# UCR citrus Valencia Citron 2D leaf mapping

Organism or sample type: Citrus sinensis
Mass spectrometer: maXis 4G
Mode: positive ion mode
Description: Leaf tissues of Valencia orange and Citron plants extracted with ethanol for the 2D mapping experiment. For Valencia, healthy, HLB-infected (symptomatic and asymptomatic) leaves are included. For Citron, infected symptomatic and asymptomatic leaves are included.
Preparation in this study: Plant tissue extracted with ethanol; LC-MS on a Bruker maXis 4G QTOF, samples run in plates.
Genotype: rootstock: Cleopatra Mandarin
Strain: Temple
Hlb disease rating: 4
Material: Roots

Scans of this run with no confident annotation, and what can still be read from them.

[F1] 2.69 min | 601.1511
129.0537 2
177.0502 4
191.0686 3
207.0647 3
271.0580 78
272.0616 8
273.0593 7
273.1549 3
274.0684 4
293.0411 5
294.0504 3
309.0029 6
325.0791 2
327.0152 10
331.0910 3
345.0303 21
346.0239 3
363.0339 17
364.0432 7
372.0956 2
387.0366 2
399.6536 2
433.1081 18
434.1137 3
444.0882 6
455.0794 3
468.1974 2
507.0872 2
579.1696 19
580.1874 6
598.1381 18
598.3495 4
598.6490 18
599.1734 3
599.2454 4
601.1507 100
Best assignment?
Ion formula C27H30NaO14+; adduct and structure open. This scan alone may not settle the call. Confidence 0.94.
Structure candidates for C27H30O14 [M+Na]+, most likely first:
CC1OC(OCC2OC(Oc3ccc4oc(-c5ccc(O)cc5)cc(=O)c4c3O)C(O)C(O)C2O)C(O)C(O)C1O 0.11
not listed 0.89
Peak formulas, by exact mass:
601.1507: C27H30NaO14+ (precursor)
331.0910: C19H16NaO4+
293.0411: C15H10NaO5+

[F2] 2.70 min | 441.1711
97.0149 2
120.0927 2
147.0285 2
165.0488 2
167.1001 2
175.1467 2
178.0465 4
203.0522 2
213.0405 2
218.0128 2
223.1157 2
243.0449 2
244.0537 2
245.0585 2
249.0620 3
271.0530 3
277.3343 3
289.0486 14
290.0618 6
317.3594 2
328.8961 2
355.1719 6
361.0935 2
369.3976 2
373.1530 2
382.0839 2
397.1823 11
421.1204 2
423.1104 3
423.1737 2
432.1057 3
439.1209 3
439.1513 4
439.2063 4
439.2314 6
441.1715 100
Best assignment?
Tentative composition C19H30NaO10+. This scan alone may not settle the call.

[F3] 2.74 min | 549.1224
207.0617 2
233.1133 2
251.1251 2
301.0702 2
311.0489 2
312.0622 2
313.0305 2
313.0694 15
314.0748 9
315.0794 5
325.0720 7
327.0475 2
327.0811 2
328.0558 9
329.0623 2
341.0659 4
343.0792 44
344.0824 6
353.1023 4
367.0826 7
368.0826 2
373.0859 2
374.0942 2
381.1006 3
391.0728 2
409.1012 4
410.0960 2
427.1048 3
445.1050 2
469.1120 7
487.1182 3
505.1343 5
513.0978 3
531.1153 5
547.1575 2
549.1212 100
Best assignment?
Ion formula C25H25O14+; adduct and structure open. This scan alone may not settle the call. Confidence 0.95.
Peak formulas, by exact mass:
549.1212: C25H25O14+ (precursor)
531.1153: C25H23O13+ (H2O lost)
513.0978: C25H21O12+ (2 H2O lost)
505.1343: C24H25O12+ (CO2 lost)
469.1120: C24H21O10+ (CH4O4 lost)
367.0826: C20H15O7+ (C5H10O7 lost)
353.1023: C20H17O6+ (C5H8O8 lost)
343.0792: C18H15O7+
341.0659: C18H13O7+
329.0623: C17H13O7+
327.0475: C17H11O7+
325.0720: C18H13O6+
313.0694: C17H13O6+
301.0702: C16H13O6+

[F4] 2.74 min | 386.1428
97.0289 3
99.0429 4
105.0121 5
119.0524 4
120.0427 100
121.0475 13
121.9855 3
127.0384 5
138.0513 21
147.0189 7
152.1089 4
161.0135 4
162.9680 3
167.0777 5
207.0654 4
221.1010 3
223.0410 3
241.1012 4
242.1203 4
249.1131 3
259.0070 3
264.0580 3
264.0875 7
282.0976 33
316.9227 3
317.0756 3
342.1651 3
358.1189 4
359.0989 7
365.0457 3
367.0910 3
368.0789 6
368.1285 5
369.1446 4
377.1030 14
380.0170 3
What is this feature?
Ion C17H24NO9+, likely [M+H]+ of C17H23NO9; structure open. Confidence 0.80.
Peak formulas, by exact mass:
282.0976: C13H16NO6+ (C4H8O3 lost)
264.0875: C13H14NO5+ (C4H10O4 lost)
207.0654: C11H11O4+ (C6H13NO5 lost)
127.0384: C6H7O3+

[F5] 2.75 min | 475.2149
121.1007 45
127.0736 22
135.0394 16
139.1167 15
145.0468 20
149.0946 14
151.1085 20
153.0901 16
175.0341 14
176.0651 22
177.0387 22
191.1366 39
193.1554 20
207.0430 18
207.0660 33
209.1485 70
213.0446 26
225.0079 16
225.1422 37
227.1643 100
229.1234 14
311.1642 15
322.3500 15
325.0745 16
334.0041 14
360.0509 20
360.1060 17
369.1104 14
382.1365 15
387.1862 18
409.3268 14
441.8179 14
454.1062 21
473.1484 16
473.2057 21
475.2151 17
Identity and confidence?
Tentative composition C22H35O11+. This scan alone may not settle the call. Some main peaks are unassigned, so the spectrum may be mixed.

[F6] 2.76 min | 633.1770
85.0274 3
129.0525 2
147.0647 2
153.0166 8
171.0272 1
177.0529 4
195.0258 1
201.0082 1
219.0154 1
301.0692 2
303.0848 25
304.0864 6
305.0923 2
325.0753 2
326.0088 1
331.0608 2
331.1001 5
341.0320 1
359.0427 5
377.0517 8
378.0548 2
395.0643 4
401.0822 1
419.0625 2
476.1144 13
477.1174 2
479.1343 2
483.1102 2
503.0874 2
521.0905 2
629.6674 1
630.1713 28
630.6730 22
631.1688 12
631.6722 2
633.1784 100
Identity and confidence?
Ion formula C28H34NaO15+; adduct and structure open.

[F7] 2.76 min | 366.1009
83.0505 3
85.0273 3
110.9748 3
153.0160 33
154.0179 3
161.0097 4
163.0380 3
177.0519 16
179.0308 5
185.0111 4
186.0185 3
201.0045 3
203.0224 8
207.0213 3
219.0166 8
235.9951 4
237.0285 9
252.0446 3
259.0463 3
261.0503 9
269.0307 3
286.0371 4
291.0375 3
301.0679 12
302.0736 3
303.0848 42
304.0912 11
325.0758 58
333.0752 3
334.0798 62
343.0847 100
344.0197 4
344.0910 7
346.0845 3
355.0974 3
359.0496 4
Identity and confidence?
Tentative composition C17H20NO6S+. This scan alone may not settle the call. Some main peaks are unassigned, so the spectrum may be mixed.

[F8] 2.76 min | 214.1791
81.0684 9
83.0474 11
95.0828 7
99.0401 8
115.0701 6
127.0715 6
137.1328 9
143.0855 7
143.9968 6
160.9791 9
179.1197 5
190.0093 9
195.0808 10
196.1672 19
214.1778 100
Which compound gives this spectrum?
Ion formula C12H24NO2+; adduct and structure open. This scan alone may not settle the call.

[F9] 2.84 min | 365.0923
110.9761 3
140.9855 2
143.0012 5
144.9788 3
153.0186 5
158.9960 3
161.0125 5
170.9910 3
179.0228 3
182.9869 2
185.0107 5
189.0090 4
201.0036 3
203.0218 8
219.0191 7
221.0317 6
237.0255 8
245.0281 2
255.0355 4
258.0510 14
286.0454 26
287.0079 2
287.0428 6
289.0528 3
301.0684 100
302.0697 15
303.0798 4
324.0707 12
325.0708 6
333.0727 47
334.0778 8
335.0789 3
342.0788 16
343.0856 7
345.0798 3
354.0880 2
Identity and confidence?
Reads as metal adduct ion. Confidence 0.56.

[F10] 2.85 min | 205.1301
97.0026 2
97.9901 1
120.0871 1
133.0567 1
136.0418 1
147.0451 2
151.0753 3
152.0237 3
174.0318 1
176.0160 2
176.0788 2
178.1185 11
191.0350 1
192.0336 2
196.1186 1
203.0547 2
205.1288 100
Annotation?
Tentative composition C10H18N2NaO+. This scan alone may not settle the call.

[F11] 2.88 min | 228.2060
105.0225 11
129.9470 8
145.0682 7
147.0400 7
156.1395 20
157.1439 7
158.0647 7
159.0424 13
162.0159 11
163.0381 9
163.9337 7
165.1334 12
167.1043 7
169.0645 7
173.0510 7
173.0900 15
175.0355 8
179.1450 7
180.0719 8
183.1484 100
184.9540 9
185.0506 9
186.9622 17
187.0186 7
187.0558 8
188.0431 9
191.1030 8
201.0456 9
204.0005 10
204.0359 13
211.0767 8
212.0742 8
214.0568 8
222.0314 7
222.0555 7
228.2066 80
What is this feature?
Neutral losses: C2H7N to 183.1484. No formula scored well. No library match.

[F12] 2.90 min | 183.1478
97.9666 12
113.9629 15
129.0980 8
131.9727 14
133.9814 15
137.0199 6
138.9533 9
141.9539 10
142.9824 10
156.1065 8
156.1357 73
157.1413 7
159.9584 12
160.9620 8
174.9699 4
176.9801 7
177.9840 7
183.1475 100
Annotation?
Ion formula C10H19N2O+; adduct and structure open. This scan alone may not settle the call. Some main peaks are unassigned, so the spectrum may be mixed.

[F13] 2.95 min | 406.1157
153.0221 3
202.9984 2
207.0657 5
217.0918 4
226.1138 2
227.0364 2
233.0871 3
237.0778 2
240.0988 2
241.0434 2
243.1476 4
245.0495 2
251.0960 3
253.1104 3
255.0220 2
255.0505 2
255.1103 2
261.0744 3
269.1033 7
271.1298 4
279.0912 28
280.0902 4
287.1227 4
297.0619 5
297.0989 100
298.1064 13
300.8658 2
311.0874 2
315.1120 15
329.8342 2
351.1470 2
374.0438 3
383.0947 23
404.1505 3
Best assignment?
Formula candidates: C16H24NO9S+, score 0.15. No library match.

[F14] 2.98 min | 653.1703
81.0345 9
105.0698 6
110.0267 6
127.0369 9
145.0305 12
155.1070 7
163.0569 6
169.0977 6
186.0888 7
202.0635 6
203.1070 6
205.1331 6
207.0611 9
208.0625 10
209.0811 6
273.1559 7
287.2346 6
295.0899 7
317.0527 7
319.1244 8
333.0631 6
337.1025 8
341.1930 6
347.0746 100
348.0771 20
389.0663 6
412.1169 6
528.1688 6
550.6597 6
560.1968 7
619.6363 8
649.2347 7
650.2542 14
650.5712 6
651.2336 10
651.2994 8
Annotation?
Tentative composition C29H33O17+. Confidence 0.62.
Peak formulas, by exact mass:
347.0746: C17H15O8+
319.1244: C10H23O11+
317.0527: C12H13O10+
209.0811: C11H13O4+
203.1070: C13H15O2+
155.1070: C9H15O2+
105.0698: C8H9+
81.0345: C5H5O+

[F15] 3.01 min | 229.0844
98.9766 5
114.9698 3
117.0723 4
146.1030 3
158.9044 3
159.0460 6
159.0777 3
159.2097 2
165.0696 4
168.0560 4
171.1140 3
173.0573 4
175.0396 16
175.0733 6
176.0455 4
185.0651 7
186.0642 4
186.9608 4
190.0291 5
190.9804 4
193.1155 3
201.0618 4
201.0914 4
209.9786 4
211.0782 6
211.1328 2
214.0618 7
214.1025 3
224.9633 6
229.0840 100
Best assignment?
Tentative composition C14H13O3+.
